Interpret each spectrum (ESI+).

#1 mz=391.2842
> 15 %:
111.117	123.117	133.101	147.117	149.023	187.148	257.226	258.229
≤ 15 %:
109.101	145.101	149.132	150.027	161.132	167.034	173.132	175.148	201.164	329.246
Likely formula C24H38O4 ([M+H]+, ion C24H39O4+). RT = 443 s.
Peak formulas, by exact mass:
- m/z 109.101 C8H13+
- m/z 111.117 C8H15+
- m/z 123.117 C9H15+
- m/z 145.101 C11H13+
- m/z 147.117 C11H15+
- m/z 149.023 C8H5O3+
- m/z 149.132 C11H17+
- m/z 161.132 C12H17+
- m/z 167.034 C8H7O4+
- m/z 173.132 C13H17+
- m/z 175.148 C13H19+
- m/z 187.148 C14H19+
- m/z 201.164 C15H21+
- m/z 257.226 C19H29+
- m/z 329.246 C22H33O2+ (C2H6O2 lost)
Ranked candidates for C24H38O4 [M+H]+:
- CC(C)C1=CC2=CCC3C(C)(C(=O)OCCOCCO)CCCC3(C)C2CC1, p=0.38
- methyl 3-(acetyloxy)pregnan-21-oate, COC(=O)CC1CCC2C3CCC4CC(OC(C)=O)CCC4(C)C3CCC12C, p=0.08
- CC(=O)OC1C(C2C3CCC(C)(C2OC(C)=O)C3(C)C)C2CCC1(C)C2(C)C, p=0.03
- other, p=0.51

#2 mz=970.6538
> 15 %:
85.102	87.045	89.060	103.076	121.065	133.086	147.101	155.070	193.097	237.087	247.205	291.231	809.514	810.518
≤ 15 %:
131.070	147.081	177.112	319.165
Fragments with one fitting formula: 89.060 C4H9O2+, 87.045 C4H7O2+, 85.102 C6H13+. No formula scored well. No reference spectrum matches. RT = 445 s

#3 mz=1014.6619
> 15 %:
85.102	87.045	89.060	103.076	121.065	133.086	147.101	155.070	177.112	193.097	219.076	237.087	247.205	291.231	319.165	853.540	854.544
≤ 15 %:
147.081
Fragments with one fitting formula: 89.060 C4H9O2+, 87.045 C4H7O2+, 85.102 C6H13+. No formula scored well. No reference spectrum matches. RT = 444 s

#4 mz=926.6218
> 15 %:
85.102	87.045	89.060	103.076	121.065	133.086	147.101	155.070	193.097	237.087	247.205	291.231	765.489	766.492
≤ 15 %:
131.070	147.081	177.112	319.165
Fragments with one fitting formula: 89.060 C4H9O2+, 87.045 C4H7O2+, 85.102 C6H13+. No formula scored well. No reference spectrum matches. RT = 447 s

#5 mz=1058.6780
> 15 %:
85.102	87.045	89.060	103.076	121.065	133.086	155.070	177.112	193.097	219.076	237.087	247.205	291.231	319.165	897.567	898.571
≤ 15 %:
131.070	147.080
Fragments with one fitting formula: 89.060 C4H9O2+, 87.045 C4H7O2+, 85.102 C6H13+. No formula scored well. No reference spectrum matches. RT = 445 s

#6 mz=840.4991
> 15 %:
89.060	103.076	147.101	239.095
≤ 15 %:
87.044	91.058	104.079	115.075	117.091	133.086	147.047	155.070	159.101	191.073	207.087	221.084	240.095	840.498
Fragments with one fitting formula: 89.060 C4H9O2+, 87.044 C4H7O2+. No formula scored well. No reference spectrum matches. RT = 445 s

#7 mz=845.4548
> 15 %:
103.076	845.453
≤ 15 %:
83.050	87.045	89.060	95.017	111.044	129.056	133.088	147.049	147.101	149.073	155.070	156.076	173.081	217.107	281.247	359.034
Fragments with one fitting formula: 89.060 C4H9O2+, 87.045 C4H7O2+. No formula scored well. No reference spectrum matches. RT = 446 s

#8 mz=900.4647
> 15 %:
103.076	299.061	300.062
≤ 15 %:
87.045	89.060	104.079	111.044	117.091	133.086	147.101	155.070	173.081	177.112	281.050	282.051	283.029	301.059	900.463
Reads as siloxane background ion. RT = 449 s

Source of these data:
Sample origin: Homo sapiens
Instrument: Q Exactive
Preparation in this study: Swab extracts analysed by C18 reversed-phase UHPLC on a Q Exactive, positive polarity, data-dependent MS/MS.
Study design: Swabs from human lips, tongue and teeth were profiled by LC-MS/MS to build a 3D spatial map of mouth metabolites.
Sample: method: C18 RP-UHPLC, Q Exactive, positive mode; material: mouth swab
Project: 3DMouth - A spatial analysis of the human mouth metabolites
Keywords: Human, Swab, Mouth, Teeth
MassIVE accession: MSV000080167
